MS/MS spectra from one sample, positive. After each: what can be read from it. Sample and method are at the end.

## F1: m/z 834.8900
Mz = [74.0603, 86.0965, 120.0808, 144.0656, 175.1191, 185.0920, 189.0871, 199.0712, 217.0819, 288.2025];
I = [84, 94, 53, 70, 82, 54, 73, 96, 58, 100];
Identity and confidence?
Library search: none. No confident formula. Small ions: 144.0656 C6H10NO3+, 120.0808 C8H10N+, 86.0965 C5H12N+, 74.0603 C3H8NO+. RT = 3.0 min

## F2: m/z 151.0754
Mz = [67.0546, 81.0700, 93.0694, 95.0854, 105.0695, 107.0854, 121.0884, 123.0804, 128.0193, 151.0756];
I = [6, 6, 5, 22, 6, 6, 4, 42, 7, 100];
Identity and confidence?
C9H11O2+; most likely C9H10O2 as [M+H]+. No structure assigned. Confidence 0.70. RT = 3.5 min.
Fragment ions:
  67.0546 = C5H7+
  81.0700 = C6H9+
  93.0694 = C7H9+
  95.0854 = C7H11+
  105.0695 = C8H9+
  107.0854 = C8H11+
  123.0804 = C8H11O+
  151.0756 = precursor
Possible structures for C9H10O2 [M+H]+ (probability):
  2-Ethyl-4-(2-furanyl)-2-propenal, CCC(C=O)=Cc1ccco1: 0.12
  2-methyl-3-(3-methylfuran-2-yl)prop-2-enal, CC(C=O)=Cc1occc1C: 0.06
  something else: 0.82

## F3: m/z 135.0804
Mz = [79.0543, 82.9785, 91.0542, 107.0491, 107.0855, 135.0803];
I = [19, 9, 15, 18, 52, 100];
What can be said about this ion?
C9H11O+; most likely C9H10O as [M+H]+. No structure assigned. Confidence 0.81. RT = 4.1 min.
Fragment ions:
  79.0543 = C6H7+
  91.0542 = C7H7+
  107.0491 = C7H7O+
  107.0855 = C8H11+
  135.0803 = precursor
Possible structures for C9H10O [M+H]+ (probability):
  Cinnamic alcohol, OCC=Cc1ccccc1: 0.14
  2,4-Dimethylbenzaldehyde, Cc1ccc(C=O)c(C)c1: 0.05
  something else: 0.81

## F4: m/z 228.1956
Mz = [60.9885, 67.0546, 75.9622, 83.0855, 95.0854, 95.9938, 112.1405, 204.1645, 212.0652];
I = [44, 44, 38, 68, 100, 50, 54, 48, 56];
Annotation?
Composition C13H26NO2+; not identified further. RT = 4.5 min

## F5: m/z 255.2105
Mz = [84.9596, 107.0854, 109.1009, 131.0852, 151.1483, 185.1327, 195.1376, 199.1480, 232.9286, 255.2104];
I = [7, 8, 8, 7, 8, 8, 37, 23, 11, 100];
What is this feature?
Tentative composition C19H27+. This scan alone may not settle the call. RT = 4.9 min

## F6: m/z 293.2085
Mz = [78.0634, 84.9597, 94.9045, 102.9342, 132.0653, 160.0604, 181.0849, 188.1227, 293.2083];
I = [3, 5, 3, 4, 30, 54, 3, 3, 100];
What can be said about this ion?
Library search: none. No confident formula. Small ions: 132.0653 C5H10NO3+. RT = 5.5 min

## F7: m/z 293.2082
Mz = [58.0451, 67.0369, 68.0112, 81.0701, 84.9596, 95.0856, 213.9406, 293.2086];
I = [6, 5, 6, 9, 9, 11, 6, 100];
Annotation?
Tentative composition C16H30NaO3+. This ion alone may not settle the call. RT = 6.5 min

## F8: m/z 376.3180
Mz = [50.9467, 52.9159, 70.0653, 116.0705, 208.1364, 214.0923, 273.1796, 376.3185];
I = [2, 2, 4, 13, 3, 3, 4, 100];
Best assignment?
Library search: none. No confident formula. Small ions: 116.0705 C5H10NO2+, 70.0653 C4H8N+. RT = 7.2 min

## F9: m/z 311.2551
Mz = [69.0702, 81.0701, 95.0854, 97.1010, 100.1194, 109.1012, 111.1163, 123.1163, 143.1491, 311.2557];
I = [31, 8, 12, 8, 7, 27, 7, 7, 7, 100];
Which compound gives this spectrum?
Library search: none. Tentative formulas, best first: C17H36NaO3+ (65% of fragment height). Small ions: 111.1163 C8H15+, 109.1012 C8H13+, 97.1010 C7H13+, 95.0854 C7H11+, 81.0701 C6H9+, 69.0702 C5H9+. RT = 7.6 min

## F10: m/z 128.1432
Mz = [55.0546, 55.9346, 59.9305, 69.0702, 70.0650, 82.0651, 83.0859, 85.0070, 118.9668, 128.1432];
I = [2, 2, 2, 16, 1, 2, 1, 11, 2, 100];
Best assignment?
Composition C8H18N+; not identified further. RT = 8.4 min

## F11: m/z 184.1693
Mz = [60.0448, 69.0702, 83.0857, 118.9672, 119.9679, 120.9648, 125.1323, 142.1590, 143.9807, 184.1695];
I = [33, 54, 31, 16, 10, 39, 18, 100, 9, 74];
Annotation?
Composition C11H22NO+; not identified further. This scan alone may not settle the call. Confidence 0.97. RT = 11.8 min.
Fragment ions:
  60.0448 = C2H6NO+
  69.0702 = C5H9+
  83.0857 = C6H11+
  125.1323 = C9H17+
  142.1590 = C9H20N+
  184.1695 = precursor

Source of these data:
Source: Rattus norvegicus
Mass spectrometer: Q Exactive
Preparation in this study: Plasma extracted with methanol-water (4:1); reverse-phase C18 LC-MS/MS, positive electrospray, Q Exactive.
Light cycle: circadian disruption
Method: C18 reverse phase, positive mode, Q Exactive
Latitude and longitude as deposited: 40.10 N, 102.50 W
Strain: Sprague-Dawley
Material: blood plasma
Treatment: control diet
Time: day 60
Extract: methanol-water (4:1)
Project: ONR Primary - Rat - plasma
